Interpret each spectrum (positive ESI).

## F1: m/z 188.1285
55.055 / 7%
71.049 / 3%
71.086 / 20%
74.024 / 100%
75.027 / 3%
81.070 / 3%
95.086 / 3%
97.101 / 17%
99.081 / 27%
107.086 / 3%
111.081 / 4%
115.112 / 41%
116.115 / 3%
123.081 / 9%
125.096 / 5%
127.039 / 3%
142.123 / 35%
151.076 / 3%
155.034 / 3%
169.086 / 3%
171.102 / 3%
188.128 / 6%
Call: Likely 2-amino-4-oxononanoic acid, CCCCCC(=O)CC(N)C(=O)O (C9H17NO3, [M+H]+). Class: Carboxylic acids and derivatives. Elutes at 1.9 min.
Chance of each structure for C9H17NO3 [M+H]+: 2-amino-4-oxononanoic acid, CCCCCC(=O)CC(N)C(=O)O 0.70; other 0.30
Assigned peaks: 188.128 C9H18NO3+ (precursor); 142.123 C8H16NO+; 125.096 C8H13O+; 123.081 C8H11O+; 115.112 C7H15O+ (piece *CC(=O)CCCCC); 99.081 C6H11O+ (piece *C(=O)CCCCC); 97.101 C7H13+; 74.024 C2H4NO2+; 71.086 C5H11+ (piece *CCCCC); 55.055 C4H7+

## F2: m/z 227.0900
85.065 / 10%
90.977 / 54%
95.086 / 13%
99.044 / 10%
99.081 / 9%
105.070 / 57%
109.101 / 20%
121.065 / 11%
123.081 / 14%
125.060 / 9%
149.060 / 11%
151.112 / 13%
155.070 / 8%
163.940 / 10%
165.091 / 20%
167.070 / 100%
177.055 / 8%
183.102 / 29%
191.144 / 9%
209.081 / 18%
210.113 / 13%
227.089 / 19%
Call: Ion C9H16NaO5+, likely [M+Na]+ of C9H16O5; structure open. This ion alone may not settle the call. Elutes at 1.9 min.
Assigned peaks: 227.089 C9H16NaO5+ (precursor); 167.070 C9H11O3+; 155.070 C8H11O3+; 149.060 C9H9O2+; 125.060 C7H9O2+; 123.081 C8H11O+; 121.065 C8H9O+; 109.101 C8H13+; 105.070 C8H9+; 99.081 C6H11O+; 99.044 C5H7O2+; 95.086 C7H11+; 85.065 C5H9O+

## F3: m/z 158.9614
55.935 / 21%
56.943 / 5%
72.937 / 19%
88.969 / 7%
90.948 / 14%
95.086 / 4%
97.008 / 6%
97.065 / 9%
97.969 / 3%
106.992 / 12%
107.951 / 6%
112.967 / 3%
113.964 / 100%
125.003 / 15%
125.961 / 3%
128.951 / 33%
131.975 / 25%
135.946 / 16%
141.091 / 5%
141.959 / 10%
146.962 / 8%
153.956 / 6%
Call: Reads as inorganic or metal-containing ion. Elutes at 1.8 min.

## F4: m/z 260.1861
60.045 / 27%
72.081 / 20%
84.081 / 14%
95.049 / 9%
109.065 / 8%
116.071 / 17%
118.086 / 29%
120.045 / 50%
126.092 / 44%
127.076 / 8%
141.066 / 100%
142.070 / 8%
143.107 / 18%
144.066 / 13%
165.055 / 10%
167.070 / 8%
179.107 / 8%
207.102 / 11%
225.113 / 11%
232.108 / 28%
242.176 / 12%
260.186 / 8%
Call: Ion formula probably C13H26NO4+. Elutes at 1.9 min.
Assigned peaks: 260.186 C13H26NO4+ (precursor); 242.176 C13H24NO3+; 179.107 C11H15O2+; 144.066 C6H10NO3+; 143.107 C8H15O2+; 127.076 C7H11O2+; 126.092 C7H12NO+; 120.045 C7H6NO+; 118.086 C5H12NO2+; 116.071 C5H10NO2+; 109.065 C7H9O+; 95.049 C6H7O+; 84.081 C5H10N+; 72.081 C4H10N+; 60.045 C2H6NO+

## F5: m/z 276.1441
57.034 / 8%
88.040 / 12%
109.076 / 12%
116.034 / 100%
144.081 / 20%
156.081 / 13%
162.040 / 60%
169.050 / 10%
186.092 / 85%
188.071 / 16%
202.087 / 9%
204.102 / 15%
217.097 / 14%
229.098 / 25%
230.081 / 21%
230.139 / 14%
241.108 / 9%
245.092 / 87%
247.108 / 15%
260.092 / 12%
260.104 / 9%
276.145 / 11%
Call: Ion formula probably C12H22NO6+. A better scan would help confirm this. Elutes at 1.9 min.
Assigned peaks: 276.145 C12H22NO6+ (precursor); 241.108 C12H17O5+; 230.139 C11H20NO4+; 204.102 C12H14NO2+; 188.071 C11H10NO2+; 186.092 C12H12NO+; 162.040 C5H8NO5+; 156.081 C11H10N+; 144.081 C10H10N+; 116.034 C4H6NO3+; 88.040 C3H6NO2+; 57.034 C3H5O+

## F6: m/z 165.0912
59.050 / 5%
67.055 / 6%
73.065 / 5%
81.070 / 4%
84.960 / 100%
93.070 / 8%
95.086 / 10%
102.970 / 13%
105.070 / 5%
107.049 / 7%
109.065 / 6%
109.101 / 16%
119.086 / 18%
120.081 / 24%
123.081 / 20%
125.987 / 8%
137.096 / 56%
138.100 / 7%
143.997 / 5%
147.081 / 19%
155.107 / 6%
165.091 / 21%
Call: Losses from the precursor: H2O to 147.081, CO to 137.096, C2H2O to 123.081, CH2O2 to 119.086. Small ions: 137.096 C9H13O+, 123.081 C8H11O+, 120.081 C8H10N+, 119.086 C9H11+, 109.101 C8H13+, 109.065 C7H9O+, 107.049 C7H7O+, 95.086 C7H11+, 93.070 C7H9+, 73.065 C4H9O+, 67.055 C5H7+. Elutes at 1.9 min.

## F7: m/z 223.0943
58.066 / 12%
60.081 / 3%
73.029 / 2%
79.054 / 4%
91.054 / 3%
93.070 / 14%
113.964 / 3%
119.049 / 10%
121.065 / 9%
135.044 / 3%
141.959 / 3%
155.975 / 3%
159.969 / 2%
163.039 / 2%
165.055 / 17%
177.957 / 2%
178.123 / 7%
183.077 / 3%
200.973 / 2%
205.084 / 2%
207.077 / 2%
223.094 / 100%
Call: Ion C10H16NaO4+, likely [M+Na]+ of C10H16O4; structure open. Elutes at 1.9 min.

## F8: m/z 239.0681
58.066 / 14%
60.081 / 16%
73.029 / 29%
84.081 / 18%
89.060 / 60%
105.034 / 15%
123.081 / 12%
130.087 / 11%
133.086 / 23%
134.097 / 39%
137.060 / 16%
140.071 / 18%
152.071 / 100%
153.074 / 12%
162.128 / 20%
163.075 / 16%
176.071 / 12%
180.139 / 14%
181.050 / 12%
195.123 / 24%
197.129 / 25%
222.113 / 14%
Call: Small ions: 152.071 C8H10NO2+, 140.071 C7H10NO2+, 137.060 C8H9O2+, 134.097 C9H12N+, 133.086 C6H13O3+, 89.060 C4H9O2+, 84.081 C5H10N+, 73.029 C3H5O2+, 60.081 C3H10N+, 58.066 C3H8N+. Elutes at 1.9 min.

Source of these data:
Sample origin: Homo sapiens
Instrument: Q Exactive
Study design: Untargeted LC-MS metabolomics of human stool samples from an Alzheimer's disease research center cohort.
Sample: material: stool
Study: U19 Stanford ADRC Samples
